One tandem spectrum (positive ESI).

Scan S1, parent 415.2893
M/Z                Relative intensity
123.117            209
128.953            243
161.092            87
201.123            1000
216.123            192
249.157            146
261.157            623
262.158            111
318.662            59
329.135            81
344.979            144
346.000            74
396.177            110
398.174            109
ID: Fragments with one fitting formula: 123.117 C9H15+. Ranked ion formulas (unconfirmed): C20H39N4O5+ (score 0.14, explains 57%). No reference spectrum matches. RT 5.4 min.

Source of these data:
Source: Mus musculus
Mass spectrometer: LTQ Orbitrap Velos
Preparation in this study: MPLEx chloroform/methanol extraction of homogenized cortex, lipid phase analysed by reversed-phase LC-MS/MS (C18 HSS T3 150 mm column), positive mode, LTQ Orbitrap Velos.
Material: brain cortex
Time: 1 days
Extract: MPLEx chloroform/methanol, lipid phase
Treatment: wild-type West Nile virus
Strain: C57BL/6J
Method: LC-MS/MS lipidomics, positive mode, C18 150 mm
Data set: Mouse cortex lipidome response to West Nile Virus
